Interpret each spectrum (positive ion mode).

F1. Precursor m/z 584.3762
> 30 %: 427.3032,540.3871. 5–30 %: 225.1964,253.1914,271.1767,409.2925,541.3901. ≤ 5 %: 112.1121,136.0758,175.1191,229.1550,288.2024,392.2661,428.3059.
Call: Precursor loses CO2 to 540.3871. Retention time: 3.7 min.

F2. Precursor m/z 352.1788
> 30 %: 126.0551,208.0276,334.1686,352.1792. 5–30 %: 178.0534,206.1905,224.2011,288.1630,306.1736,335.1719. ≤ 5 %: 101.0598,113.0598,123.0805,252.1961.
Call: Ion C15H30NO6S+, likely [M+H]+ of C15H29NO6S; structure open. Retention time: 3.4 min.
Fragment ions: m/z 126.0551 C6H8NO2+; m/z 178.0534 C6H12NO3S+; m/z 206.1905 C14H24N+; m/z 208.0276 C6H10NO5S+; m/z 224.2011 C14H26NO+; m/z 288.1630 C14H26NO3S+; m/z 306.1736 C14H28NO4S+; m/z 334.1686 C15H28NO5S+; m/z 352.1792 C15H30NO6S+ (precursor)

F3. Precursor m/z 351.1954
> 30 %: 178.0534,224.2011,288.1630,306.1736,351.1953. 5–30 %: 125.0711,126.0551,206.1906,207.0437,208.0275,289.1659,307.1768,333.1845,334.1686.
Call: Tentative composition C15H31N2O5S+. Retention time: 3.5 min.
Fragment ions: m/z 125.0711 C6H9N2O+; m/z 126.0551 C6H8NO2+; m/z 178.0534 C6H12NO3S+; m/z 206.1906 C14H24N+; m/z 207.0437 C6H11N2O4S+; m/z 208.0275 C6H10NO5S+; m/z 224.2011 C14H26NO+; m/z 288.1630 C14H26NO3S+; m/z 306.1736 C14H28NO4S+; m/z 333.1845 C15H29N2O4S+; m/z 334.1686 C15H28NO5S+; m/z 351.1953 C15H31N2O5S+ (precursor)

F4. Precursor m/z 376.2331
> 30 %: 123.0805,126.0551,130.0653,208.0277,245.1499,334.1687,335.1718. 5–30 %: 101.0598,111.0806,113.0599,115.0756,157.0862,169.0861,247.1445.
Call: Tentative composition C18H34NO7+. The call may need more than this one scan. Retention time: 4.1 min.
Fragment ions: m/z 101.0598 C5H9O2+; m/z 111.0806 C7H11O+; m/z 113.0599 C6H9O2+; m/z 115.0756 C6H11O2+; m/z 123.0805 C8H11O+; m/z 157.0862 C8H13O3+; m/z 169.0861 C9H13O3+

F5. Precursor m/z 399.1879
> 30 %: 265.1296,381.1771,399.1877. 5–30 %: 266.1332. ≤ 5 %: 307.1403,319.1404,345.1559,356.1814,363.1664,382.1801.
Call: Ion C17H27N4O7+, likely [M+H]+ of C17H26N4O7; structure open. Retention time: 3.5 min.
Fragment ions: m/z 265.1296 C12H17N4O3+; m/z 363.1664 C17H23N4O5+; m/z 381.1771 C17H25N4O6+; m/z 399.1877 C17H27N4O7+ (precursor)

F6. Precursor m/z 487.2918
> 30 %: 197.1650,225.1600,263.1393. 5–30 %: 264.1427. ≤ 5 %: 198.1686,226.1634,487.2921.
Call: Tentative composition C26H39N4O5+. This ion alone may not settle the call. Retention time: 3.5 min.
Fragment ions: m/z 197.1650 C11H21N2O+; m/z 225.1600 C12H21N2O2+; m/z 263.1393 C14H19N2O3+; m/z 487.2921 C26H39N4O5+ (precursor)

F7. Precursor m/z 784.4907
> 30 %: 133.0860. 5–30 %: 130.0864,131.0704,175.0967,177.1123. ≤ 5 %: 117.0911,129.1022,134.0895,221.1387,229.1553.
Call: [M+NH4]+ of C34H70O18; best candidate, uncertain: HO-PEG17-OH, OCCOCCOCCOCCOCCOCCOCCOCCOCCOCCOCCOCCOCCOCCOCCOCCOCCO. Retention time: 3.4 min.
Ranked candidates for C34H70O18 [M+NH4]+: HO-PEG17-OH, OCCOCCOCCOCCOCCOCCOCCOCCOCCOCCOCCOCCOCCOCCOCCOCCOCCO, p=57%; none of these, p=43%
Fragment ions: m/z 131.0704 C6H11O3+; m/z 133.0860 C6H13O3+; m/z 175.0967 C8H15O4+; m/z 177.1123 C8H17O4+

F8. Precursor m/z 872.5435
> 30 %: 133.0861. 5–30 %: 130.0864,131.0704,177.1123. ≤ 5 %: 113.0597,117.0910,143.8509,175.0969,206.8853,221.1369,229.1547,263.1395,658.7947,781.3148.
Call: Tentative composition C38H82NO20+. Retention time: 3.5 min.
Fragment ions: m/z 131.0704 C6H11O3+; m/z 133.0861 C6H13O3+; m/z 175.0969 C8H15O4+; m/z 177.1123 C8H17O4+

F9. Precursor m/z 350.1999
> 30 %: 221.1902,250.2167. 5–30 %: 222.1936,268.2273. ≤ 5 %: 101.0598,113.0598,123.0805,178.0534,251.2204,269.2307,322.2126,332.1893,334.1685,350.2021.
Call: Candidate ion formulas, none certain: C16H32NO5S+ (score 0.54, explains 80%). If right, neutral C16H31NO5S, [M+H]+. Under C16H32NO5S+: peaks explained: 268.2273 C16H30NO2+, 250.2167 C16H28NO+, 221.1902 C15H25O+, 178.0534 C6H12NO3S+. Retention time: 4.1 min.

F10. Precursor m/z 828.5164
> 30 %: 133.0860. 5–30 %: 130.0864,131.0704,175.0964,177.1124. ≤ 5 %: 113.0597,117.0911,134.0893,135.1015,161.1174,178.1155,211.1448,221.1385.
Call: Ion C36H78NO19+, likely [M+NH4]+ of C36H74O19; structure open. Retention time: 3.4 min.
Ranked candidates for C36H74O19 [M+NH4]+: OCCOCCOCCOCCOCCOCCOCCOCCOCCOCCOCCOCCOCCOCCOCCOCCOCCOCCO, p=30%; none of these, p=70%
Fragment ions: m/z 117.0911 C6H13O2+; m/z 131.0704 C6H11O3+; m/z 133.0860 C6H13O3+; m/z 175.0964 C8H15O4+; m/z 177.1124 C8H17O4+

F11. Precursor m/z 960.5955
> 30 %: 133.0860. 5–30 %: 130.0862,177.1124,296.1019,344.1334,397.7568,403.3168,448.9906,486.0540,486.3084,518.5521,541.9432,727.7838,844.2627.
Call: Tentative composition C42H90NO22+. A better scan would help confirm this. Retention time: 3.7 min.
Fragment ions: m/z 133.0860 C6H13O3+; m/z 177.1124 C8H17O4+; m/z 344.1334 C15H22NO8+; m/z 486.3084 C25H44NO8+

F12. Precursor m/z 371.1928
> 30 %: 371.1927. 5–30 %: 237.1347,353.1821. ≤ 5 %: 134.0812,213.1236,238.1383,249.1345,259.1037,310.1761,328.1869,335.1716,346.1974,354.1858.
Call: Ion C16H27N4O6+, likely [M+H]+ of C16H26N4O6; structure open. Retention time: 3.6 min.
Fragment ions: m/z 134.0812 C5H12NO3+; m/z 213.1236 C10H17N2O3+; m/z 237.1347 C11H17N4O2+; m/z 249.1345 C12H17N4O2+; m/z 259.1037 C9H15N4O5+; m/z 310.1761 C15H24N3O4+; m/z 328.1869 C15H26N3O5+; m/z 335.1716 C16H23N4O4+; m/z 353.1821 C16H25N4O5+; m/z 371.1927 C16H27N4O6+ (precursor)

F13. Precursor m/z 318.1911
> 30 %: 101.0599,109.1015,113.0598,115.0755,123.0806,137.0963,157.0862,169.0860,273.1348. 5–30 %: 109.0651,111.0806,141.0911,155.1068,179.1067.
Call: Ion C15H28NO6+, likely [M+NH4]+ of C15H24O6; structure open. Retention time: 4.1 min.
Fragment ions: m/z 101.0599 C5H9O2+; m/z 109.0651 C7H9O+; m/z 109.1015 C8H13+; m/z 111.0806 C7H11O+; m/z 113.0598 C6H9O2+; m/z 115.0755 C6H11O2+; m/z 123.0806 C8H11O+; m/z 137.0963 C9H13O+; m/z 141.0911 C8H13O2+; m/z 155.1068 C9H15O2+; m/z 157.0862 C8H13O3+; m/z 169.0860 C9H13O3+

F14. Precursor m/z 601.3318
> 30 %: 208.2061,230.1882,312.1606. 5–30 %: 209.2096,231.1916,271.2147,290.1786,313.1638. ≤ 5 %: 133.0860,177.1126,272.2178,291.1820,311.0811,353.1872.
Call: Tentative composition C28H54N2NaO6S2+. Retention time: 3.9 min.
Fragment ions: m/z 208.2061 C14H26N+; m/z 230.1882 C14H25NNa+; m/z 271.2147 C16H28N2Na+; m/z 290.1786 C14H28NO3S+; m/z 353.1872 C16H30N2NaO3S+

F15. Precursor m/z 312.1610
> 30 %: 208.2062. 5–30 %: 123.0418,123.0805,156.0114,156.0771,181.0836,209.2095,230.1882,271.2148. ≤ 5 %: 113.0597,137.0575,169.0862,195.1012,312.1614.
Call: Fragments with one fitting formula: 123.0805 C8H11O+. Retention time: 4.0 min.

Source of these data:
Species: Pseudomonas sp. OV286
Mass spectrometer: Q Exactive
Strain: Pseudomonas sp. OV286
Medium: R2A
Method: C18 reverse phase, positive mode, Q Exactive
Extract: methanol-water (1:1)
Material: culture supernatant
Data set: Populus trees 153 microbial isolates
